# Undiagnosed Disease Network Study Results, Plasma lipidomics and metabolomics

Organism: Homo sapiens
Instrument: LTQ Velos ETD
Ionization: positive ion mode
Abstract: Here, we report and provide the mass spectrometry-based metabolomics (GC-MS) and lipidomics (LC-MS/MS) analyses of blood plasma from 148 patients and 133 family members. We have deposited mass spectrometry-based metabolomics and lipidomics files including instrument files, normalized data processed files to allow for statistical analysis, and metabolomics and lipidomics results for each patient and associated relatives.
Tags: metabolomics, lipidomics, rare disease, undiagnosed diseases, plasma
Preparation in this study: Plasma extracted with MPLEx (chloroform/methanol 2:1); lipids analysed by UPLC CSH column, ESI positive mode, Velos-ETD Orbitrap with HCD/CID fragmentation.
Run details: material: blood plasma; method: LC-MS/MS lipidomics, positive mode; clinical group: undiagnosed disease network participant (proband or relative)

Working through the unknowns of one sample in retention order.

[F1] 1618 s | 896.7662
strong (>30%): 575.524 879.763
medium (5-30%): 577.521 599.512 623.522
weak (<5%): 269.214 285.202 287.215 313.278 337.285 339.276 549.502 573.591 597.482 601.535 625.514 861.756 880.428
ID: Tentative composition C57H102NO6+.
Peak assignments: m/z 575.524 C34H71O6+; m/z 577.521 C37H69O4+; m/z 623.522 C38H71O6+

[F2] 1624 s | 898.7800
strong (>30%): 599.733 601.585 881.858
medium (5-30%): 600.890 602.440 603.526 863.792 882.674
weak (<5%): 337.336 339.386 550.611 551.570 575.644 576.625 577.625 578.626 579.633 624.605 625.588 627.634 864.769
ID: The ion is C57H104NO6+. A better scan would help confirm this.

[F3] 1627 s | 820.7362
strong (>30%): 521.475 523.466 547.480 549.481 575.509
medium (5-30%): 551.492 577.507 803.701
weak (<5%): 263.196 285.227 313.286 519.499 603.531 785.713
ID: Tentative composition C51H98NO6+. A better scan would help confirm this.

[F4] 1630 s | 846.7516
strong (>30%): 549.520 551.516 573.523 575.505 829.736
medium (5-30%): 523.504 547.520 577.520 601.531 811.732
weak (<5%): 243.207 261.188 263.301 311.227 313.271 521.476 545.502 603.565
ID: Tentative composition C53H100NO6+.

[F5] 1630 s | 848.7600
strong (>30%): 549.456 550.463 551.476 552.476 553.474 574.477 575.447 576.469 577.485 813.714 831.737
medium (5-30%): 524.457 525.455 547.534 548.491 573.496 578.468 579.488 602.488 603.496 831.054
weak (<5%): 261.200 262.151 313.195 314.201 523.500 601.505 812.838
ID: Tentative composition C53H100NO6+. The selected precursor is its M+2 isotope peak.

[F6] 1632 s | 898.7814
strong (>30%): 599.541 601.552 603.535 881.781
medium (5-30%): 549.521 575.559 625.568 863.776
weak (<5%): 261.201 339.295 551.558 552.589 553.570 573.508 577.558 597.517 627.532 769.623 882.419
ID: Tentative composition C57H104NO6+. A better scan would help confirm this. (p = 0.79).
Peak assignments: m/z 599.541 C40H71O3+; m/z 603.535 C39H71O4+; m/z 627.532 C41H71O4+; m/z 863.776 C57H101NO4+•; m/z 881.781 C57H103NO5+•

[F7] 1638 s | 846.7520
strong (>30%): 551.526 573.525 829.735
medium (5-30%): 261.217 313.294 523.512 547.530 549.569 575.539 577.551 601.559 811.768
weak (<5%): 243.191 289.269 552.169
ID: Tentative composition C53H100NO6+. A better scan would help confirm this. (p = 0.86).
Peak assignments: m/z 523.512 C37H65N+•; m/z 573.525 C38H69O3+; m/z 575.539 C38H71O3+

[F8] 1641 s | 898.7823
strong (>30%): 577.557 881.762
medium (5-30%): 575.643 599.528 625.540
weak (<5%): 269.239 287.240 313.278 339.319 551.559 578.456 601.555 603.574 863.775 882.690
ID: Tentative composition C57H104NO6+. (p = 0.67).
Peak assignments: m/z 599.528 C39H69NO3+•; m/z 625.540 C38H73O6+; m/z 881.762 C57H101O6+ (loss of NH3)
